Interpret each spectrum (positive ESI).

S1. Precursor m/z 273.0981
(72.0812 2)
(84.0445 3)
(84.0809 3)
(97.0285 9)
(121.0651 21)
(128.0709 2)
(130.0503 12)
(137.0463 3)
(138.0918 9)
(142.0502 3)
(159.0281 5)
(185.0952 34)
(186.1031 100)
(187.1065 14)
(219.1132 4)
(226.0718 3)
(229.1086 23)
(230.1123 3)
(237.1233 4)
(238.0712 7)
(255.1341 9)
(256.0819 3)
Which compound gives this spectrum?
Formula candidates: C13H13N4O3+ 0.35. Neutral losses: CO2 to 229.1086. Fragments with one fitting formula: 138.0918 C8H12NO+, 130.0503 C5H8NO3+, 121.0651 C8H9O+, 97.0285 C5H5O2+. Elutes at 22 s.

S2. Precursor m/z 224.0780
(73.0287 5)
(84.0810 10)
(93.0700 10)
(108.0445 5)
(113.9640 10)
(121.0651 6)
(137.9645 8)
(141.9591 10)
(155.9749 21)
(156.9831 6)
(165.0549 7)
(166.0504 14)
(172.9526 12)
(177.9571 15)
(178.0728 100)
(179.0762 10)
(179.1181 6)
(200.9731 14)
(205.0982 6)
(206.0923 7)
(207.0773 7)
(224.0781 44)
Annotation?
Ion formula probably C8H10N5O3+. This ion alone may not settle the call. Estimated probability 0.73. Elutes at 26 s.

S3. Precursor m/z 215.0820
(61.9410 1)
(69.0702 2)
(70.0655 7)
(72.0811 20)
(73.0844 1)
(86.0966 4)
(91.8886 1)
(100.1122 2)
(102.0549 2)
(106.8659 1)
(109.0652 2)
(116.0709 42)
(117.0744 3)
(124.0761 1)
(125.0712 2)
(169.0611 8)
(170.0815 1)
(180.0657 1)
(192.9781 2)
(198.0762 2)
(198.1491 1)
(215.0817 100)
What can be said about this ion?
Ion formula probably C12H11N2O2+. Elutes at 34 s.

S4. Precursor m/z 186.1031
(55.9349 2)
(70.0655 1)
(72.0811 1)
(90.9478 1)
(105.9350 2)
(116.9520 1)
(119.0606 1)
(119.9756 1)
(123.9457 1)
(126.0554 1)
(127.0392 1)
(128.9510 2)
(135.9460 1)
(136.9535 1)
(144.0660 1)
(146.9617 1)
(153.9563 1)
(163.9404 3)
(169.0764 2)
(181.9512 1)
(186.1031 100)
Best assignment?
Neutral losses: NH3 to 169.0764. Fragments with one fitting formula: 119.0606 C7H7N2+, 72.0811 C4H10N+, 70.0655 C4H8N+. Often a marker: 70.0655 (proline immonium); isomers are possible. Elutes at 38 s.

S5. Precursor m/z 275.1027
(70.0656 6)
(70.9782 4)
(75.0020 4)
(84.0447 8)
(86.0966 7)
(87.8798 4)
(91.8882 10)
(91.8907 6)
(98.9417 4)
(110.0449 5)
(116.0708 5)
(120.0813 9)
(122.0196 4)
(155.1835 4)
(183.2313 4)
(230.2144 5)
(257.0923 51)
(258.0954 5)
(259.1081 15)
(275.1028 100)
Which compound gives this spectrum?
Ion formula probably C14H15N2O4+. Estimated probability 0.53. Elutes at 129 s.

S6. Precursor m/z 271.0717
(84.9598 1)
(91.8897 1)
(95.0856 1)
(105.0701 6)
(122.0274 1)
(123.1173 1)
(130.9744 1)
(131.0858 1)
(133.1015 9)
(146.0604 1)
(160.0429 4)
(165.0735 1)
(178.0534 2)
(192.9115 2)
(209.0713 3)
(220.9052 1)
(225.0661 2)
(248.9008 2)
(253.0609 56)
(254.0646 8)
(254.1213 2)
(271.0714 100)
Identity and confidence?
Likely formula C14H10N2O4 ([M+H]+, ion C14H11N2O4+). Estimated probability 0.90. Elutes at 134 s.

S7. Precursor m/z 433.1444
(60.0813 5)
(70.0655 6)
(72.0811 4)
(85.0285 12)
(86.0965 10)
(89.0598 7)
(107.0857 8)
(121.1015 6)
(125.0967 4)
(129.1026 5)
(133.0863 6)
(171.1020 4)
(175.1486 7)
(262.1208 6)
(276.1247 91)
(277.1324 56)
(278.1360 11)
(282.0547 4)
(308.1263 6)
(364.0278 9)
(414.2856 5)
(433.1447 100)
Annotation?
Fragments with one fitting formula: 133.0863 C6H13O3+, 129.1026 C6H13N2O+, 121.1015 C9H13+, 107.0857 C8H11+, 89.0598 C4H9O2+, 86.0965 C5H12N+, 85.0285 C4H5O2+, 70.0655 C4H8N+. Elutes at 152 s.

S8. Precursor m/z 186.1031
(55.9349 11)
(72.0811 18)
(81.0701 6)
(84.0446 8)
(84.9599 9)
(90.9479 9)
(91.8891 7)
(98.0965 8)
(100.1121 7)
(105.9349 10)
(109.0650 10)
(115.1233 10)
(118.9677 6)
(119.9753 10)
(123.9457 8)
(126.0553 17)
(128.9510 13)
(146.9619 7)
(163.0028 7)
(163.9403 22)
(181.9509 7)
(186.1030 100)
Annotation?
Fragments with one fitting formula: 109.0650 C7H9O+, 100.1121 C6H14N+, 98.0965 C6H12N+, 81.0701 C6H9+, 72.0811 C4H10N+. Elutes at 154 s.

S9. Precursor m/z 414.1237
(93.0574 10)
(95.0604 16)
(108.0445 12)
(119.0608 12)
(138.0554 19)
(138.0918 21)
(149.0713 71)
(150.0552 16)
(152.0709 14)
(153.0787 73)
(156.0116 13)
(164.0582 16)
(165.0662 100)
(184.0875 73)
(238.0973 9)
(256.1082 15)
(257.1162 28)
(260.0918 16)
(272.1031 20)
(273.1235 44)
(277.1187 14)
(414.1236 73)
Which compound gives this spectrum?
Formula candidates: C19H20N5O4S+ 0.58. The first would be C19H19N5O4S as [M+H]+. Fragments with one fitting formula: 152.0709 C8H10NO2+, 138.0918 C8H12NO+, 138.0554 C7H8NO2+, 119.0608 C7H7N2+, 108.0445 C6H6NO+, 95.0604 C5H7N2+. Elutes at 157 s.

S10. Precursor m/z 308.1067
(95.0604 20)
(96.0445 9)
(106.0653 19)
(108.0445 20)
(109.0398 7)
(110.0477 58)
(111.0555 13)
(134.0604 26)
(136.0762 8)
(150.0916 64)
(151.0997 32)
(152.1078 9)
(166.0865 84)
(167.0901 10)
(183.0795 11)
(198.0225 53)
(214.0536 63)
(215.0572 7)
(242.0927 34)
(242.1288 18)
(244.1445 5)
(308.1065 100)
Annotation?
Ion formula probably C14H18N3O3S+. Estimated probability 0.70. Elutes at 158 s.

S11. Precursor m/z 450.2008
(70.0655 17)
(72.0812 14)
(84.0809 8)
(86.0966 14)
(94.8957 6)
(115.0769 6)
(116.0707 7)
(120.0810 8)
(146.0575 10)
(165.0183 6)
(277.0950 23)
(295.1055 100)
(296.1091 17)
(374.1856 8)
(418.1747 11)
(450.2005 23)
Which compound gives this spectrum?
Ion formula probably C23H29N3NaO5+. This ion alone may not settle the call. Estimated probability 0.83. Elutes at 158 s.

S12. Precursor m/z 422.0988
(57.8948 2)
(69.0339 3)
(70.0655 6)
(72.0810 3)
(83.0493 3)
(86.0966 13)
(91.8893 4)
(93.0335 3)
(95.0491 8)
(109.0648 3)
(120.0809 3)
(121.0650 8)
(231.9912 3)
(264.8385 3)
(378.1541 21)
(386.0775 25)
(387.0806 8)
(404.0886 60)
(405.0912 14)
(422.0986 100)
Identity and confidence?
Neutral losses: H2O to 404.0886, 2 H2O to 386.0775. Fragments with one fitting formula: 121.0650 C8H9O+, 120.0809 C8H10N+, 109.0648 C7H9O+, 95.0491 C6H7O+, 86.0966 C5H12N+, 70.0655 C4H8N+, 69.0339 C4H5O+. Often a marker: 86.0966 (leucine or isoleucine immonium); isomers are possible. Elutes at 168 s.

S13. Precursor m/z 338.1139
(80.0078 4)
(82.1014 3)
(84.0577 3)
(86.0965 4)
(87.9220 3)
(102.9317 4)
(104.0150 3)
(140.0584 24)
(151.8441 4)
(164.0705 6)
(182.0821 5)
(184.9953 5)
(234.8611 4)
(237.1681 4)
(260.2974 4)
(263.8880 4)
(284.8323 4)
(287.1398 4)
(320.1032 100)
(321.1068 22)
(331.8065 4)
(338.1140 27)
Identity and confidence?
Likely formula C18H15N3O4 ([M+H]+, ion C18H16N3O4+). Estimated probability 0.75. Elutes at 174 s.

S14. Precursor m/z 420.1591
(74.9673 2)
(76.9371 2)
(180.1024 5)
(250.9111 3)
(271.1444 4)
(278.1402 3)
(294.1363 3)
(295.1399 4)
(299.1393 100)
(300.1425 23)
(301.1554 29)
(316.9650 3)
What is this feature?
Likely formula C20H25N3O5S ([M+H]+, ion C20H26N3O5S+). Estimated probability 0.74. Elutes at 202 s.

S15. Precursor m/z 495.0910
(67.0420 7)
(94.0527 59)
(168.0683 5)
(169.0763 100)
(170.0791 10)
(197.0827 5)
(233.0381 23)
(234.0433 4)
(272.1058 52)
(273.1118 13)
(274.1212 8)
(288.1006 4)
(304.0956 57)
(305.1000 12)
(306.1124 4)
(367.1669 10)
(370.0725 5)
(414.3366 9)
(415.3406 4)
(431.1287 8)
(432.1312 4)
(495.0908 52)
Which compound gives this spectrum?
No annotation. Elutes at 211 s.

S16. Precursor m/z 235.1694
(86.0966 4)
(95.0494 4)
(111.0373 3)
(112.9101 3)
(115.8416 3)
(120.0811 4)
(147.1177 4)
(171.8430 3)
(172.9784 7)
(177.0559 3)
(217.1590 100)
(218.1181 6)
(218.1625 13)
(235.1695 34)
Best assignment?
Ion formula probably C15H23O2+. This spectrum alone may not be enough to confirm it. Estimated probability 0.81. Elutes at 211 s.
Chance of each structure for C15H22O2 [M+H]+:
- Valerenic acid, CC(=CC1CCC(C)C2CCC(C)=C12)C(=O)O 31%
- other 69%

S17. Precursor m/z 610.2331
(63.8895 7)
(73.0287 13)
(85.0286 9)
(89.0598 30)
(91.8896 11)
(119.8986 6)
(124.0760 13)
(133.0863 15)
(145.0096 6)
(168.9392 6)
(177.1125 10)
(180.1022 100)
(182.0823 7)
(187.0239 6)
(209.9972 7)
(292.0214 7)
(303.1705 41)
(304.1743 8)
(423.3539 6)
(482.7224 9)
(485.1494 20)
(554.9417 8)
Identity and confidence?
Fragments with one fitting formula: 133.0863 C6H13O3+, 124.0760 C7H10NO+, 89.0598 C4H9O2+, 85.0286 C4H5O2+, 73.0287 C3H5O2+. Often a marker: 133.0863 (polyethylene glycol unit), 89.0598 (polyethylene glycol unit); isomers are possible. Elutes at 223 s.

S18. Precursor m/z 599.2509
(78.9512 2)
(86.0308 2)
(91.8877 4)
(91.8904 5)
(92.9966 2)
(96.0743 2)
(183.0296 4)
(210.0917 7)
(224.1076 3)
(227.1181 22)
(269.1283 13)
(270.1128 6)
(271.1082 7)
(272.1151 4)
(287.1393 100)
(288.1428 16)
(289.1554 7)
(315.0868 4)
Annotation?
Ion formula probably C33H35N4O7+. Estimated probability 0.74. Elutes at 264 s.

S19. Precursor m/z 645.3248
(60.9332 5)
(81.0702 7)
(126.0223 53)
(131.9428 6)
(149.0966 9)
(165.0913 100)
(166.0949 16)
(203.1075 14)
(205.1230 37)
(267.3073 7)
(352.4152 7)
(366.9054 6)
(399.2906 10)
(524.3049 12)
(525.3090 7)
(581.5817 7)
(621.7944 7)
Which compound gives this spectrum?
Fragments with one fitting formula: 149.0966 C10H13O+, 81.0702 C6H9+. Elutes at 265 s.

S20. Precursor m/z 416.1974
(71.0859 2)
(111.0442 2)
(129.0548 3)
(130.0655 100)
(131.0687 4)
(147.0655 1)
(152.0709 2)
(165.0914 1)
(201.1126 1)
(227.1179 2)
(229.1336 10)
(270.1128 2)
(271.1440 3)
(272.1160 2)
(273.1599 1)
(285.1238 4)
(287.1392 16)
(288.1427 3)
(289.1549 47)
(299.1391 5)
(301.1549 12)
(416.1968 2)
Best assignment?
Formula candidates: C25H26N3O3+ 0.89. The first would be C25H25N3O3 as [M+H]+. Fragments with one fitting formula: 130.0655 C9H8N+. Often a marker: 130.0655 (indole methylene); isomers are possible. Elutes at 266 s.

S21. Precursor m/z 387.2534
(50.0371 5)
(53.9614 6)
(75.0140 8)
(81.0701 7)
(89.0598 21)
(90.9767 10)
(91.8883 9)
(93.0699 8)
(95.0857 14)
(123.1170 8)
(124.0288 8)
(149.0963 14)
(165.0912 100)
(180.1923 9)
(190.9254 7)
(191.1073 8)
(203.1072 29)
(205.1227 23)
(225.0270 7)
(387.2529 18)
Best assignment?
Likely formula C24H34O4 ([M+H]+, ion C24H35O4+). Estimated probability 0.83. Elutes at 321 s.
Chance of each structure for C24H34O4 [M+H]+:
- 9'-Carboxy-alpha-tocotrienol, CC(=CCCC1(C)CCc2c(C)c(O)c(C)c(C)c2O1)CCC=C(C)C(=O)O 39%
- CC(C)=CCCC(C)=CCOC(=O)C1(C)CCc2c(C)c(O)c(C)c(C)c2O1 13%
- other 48%

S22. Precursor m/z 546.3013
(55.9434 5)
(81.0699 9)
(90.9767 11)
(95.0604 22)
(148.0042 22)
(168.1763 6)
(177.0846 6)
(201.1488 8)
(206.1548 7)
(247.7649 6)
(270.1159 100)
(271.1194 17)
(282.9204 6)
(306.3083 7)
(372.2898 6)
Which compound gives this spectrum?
Fragments with one fitting formula: 95.0604 C5H7N2+, 81.0699 C6H9+. Elutes at 324 s.

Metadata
Species: Homo sapiens
Mass spectrometer: Q Exactive
Preparation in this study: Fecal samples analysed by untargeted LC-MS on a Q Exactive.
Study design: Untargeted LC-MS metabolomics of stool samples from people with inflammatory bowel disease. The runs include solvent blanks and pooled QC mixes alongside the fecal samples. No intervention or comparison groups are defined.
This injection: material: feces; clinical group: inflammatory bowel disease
Title: IBD Stool Samples Metabolomics
